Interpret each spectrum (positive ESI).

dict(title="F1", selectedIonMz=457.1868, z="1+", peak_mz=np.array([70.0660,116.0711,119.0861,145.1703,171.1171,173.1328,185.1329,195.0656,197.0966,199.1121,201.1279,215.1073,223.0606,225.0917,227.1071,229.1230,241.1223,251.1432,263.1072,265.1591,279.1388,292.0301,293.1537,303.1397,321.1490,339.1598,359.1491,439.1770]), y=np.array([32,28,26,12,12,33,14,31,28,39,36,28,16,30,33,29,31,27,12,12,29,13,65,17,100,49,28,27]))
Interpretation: Reads as calcium adduct ion (CaC16H35NO11+). (p = 0.63). It comes off at 1625 s.

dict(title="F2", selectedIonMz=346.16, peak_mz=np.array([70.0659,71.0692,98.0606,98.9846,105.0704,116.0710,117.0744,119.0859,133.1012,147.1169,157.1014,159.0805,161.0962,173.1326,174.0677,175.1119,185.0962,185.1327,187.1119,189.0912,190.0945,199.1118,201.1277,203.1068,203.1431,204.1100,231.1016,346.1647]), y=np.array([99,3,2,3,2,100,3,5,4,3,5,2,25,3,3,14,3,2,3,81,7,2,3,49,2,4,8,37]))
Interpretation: Low-mass fragments fit 116.0710 C5H10NO2+, 70.0659 C4H8N+. Formula: undetermined. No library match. It comes off at 1627 s.

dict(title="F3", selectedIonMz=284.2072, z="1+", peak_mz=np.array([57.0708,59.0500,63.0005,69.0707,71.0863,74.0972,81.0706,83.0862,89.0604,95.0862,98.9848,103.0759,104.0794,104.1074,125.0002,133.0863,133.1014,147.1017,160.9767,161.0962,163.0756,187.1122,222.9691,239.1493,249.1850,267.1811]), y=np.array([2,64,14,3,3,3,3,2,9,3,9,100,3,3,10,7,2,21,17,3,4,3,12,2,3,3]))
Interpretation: Low-mass fragments fit 59.0500 C3H7O+. Formula: undetermined. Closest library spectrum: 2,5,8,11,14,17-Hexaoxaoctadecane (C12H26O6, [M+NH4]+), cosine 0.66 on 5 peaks; too weak to name it. It comes off at 1628 s.

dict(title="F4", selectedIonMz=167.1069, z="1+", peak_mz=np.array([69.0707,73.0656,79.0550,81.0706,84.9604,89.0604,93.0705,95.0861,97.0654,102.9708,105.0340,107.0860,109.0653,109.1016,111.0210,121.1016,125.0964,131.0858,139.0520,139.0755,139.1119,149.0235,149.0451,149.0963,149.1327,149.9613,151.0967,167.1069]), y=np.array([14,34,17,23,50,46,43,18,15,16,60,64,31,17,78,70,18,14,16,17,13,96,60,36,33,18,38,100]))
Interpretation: Low-mass fragments fit 125.0964 C8H13O+, 121.1016 C9H13+, 109.1016 C8H13+, 109.0653 C7H9O+, 107.0860 C8H11+, 97.0654 C6H9O+, 95.0861 C7H11+, 93.0705 C7H9+, 89.0604 C4H9O2+, 81.0706 C6H9+, 79.0550 C6H7+, 73.0656 C4H9O+, 69.0707 C5H9+. Formula: undetermined. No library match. It comes off at 1630 s.

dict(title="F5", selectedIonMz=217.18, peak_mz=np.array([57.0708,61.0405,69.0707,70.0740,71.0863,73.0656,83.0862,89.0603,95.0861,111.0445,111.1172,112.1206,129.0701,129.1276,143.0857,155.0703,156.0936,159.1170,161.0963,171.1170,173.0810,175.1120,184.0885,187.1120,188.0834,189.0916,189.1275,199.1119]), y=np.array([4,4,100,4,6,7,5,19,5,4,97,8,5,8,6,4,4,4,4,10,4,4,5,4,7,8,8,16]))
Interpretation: Low-mass fragments fit 111.1172 C8H15+, 89.0603 C4H9O2+, 73.0656 C4H9O+, 71.0863 C5H11+, 69.0707 C5H9+. Formula: undetermined. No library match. It comes off at 1631 s.

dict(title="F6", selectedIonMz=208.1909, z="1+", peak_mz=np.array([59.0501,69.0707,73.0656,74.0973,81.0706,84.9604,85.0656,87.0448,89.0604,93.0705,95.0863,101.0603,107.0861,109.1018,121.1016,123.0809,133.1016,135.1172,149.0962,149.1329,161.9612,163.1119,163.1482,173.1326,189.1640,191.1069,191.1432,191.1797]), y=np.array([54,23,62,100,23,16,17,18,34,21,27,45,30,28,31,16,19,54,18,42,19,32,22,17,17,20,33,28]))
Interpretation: Low-mass fragments fit 74.0973 C4H12N+. Formula: undetermined. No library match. It comes off at 1631 s.

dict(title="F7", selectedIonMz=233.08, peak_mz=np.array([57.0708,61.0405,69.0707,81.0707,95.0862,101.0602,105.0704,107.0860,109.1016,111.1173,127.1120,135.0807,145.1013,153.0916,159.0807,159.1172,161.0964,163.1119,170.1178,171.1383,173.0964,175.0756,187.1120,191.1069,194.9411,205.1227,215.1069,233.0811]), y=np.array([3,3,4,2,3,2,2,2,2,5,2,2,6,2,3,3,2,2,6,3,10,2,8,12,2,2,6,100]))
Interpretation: Low-mass fragments fit 145.1013 C11H13+, 109.1016 C8H13+, 107.0860 C8H11+, 105.0704 C8H9+, 101.0602 C5H9O2+, 95.0862 C7H11+, 81.0707 C6H9+, 69.0707 C5H9+, 57.0708 C4H9+. Formula: undetermined. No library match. It comes off at 1634 s.

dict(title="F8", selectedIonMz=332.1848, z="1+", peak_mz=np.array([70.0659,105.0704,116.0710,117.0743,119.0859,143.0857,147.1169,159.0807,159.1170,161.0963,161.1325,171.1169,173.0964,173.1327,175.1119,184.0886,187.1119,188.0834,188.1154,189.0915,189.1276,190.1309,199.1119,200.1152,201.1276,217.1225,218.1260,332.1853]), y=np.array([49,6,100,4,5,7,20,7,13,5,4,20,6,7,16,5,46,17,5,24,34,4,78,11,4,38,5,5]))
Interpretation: Low-mass fragments fit 171.1169 C13H15+, 159.1170 C12H15+, 147.1169 C11H15+, 143.0857 C11H11+, 116.0710 C5H10NO2+, 105.0704 C8H9+, 70.0659 C4H8N+. Formula: undetermined. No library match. It comes off at 1639 s.

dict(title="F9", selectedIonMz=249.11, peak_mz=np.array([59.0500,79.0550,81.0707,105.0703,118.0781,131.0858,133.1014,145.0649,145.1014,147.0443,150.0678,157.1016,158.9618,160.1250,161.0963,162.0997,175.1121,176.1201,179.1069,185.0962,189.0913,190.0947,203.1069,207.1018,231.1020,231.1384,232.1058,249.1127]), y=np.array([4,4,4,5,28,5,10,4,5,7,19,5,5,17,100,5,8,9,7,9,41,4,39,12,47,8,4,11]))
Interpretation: Low-mass fragments fit 133.1014 C10H13+. Formula: undetermined. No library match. It comes off at 1663 s.

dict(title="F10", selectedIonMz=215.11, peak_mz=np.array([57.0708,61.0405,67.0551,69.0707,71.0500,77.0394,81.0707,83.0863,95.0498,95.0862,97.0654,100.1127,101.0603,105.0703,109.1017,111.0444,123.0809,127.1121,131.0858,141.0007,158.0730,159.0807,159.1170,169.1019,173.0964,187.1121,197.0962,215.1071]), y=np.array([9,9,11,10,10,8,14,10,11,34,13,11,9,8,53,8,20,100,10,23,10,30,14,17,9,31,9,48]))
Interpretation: Low-mass fragments fit 127.1121 C8H15O+, 123.0809 C8H11O+, 111.0444 C6H7O2+, 109.1017 C8H13+, 101.0603 C5H9O2+, 97.0654 C6H9O+, 95.0862 C7H11+, 95.0498 C6H7O+, 83.0863 C6H11+, 81.0707 C6H9+, 71.0500 C4H7O+, 69.0707 C5H9+, 67.0551 C5H7+, 57.0708 C4H9+. Formula: undetermined. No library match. It comes off at 1665 s.

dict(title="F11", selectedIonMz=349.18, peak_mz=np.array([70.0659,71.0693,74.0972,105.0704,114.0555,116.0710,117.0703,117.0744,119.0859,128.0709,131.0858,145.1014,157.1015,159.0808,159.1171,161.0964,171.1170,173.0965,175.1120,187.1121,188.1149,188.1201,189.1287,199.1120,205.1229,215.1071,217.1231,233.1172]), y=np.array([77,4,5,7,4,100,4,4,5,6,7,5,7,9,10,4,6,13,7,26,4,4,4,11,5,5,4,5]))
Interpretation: Low-mass fragments fit 171.1170 C13H15+, 159.1171 C12H15+, 157.1015 C12H13+, 145.1014 C11H13+, 131.0858 C10H11+, 128.0709 C6H10NO2+, 119.0859 C9H11+, 116.0710 C5H10NO2+, 105.0704 C8H9+, 70.0659 C4H8N+. Formula: undetermined. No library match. It comes off at 1667 s.

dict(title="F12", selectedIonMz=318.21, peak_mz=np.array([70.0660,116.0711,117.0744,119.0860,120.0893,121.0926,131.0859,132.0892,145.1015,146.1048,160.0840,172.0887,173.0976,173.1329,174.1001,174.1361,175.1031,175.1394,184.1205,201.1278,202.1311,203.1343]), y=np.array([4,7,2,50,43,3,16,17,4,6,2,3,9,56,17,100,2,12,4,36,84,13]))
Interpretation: Low-mass fragments fit 116.0711 C5H10NO2+. Formula: undetermined. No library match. It comes off at 1673 s.

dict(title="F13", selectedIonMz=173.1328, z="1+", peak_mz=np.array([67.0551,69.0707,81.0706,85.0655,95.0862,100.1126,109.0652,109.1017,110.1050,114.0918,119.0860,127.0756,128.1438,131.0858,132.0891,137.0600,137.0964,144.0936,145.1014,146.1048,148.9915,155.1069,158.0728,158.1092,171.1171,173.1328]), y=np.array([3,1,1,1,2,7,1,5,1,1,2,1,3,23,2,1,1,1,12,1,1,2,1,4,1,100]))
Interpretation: Low-mass fragments fit 145.1014 C11H13+, 131.0858 C10H11+, 119.0860 C9H11+, 95.0862 C7H11+, 67.0551 C5H7+. Formula: undetermined. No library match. It comes off at 1673 s.

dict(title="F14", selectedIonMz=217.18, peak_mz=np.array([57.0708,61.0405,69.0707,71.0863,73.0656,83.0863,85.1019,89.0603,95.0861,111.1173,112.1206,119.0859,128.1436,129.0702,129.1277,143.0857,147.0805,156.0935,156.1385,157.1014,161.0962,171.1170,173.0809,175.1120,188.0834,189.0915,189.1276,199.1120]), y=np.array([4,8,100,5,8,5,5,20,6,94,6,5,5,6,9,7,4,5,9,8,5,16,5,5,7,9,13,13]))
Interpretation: Low-mass fragments fit 111.1173 C8H15+, 89.0603 C4H9O2+, 85.1019 C6H13+, 73.0656 C4H9O+, 71.0863 C5H11+, 69.0707 C5H9+. Formula: undetermined. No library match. It comes off at 1674 s.

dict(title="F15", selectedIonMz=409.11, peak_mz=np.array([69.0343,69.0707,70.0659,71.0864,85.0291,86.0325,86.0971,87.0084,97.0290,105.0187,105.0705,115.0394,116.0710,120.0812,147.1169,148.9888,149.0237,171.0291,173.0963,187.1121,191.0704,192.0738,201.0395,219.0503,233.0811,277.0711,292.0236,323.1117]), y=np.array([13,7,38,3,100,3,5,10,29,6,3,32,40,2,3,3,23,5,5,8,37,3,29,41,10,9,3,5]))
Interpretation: Low-mass fragments fit 116.0710 C5H10NO2+, 115.0394 C5H7O3+, 105.0187 C3H5O4+, 97.0290 C5H5O2+, 87.0084 C3H3O3+, 85.0291 C4H5O2+, 70.0659 C4H8N+, 69.0707 C5H9+, 69.0343 C4H5O+. Formula: undetermined. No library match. It comes off at 1680 s.

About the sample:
Organism or sample type: Aspergillus aculeatus
Acquired on: Q Exactive
Study: FAC-MS A terreus
MassIVE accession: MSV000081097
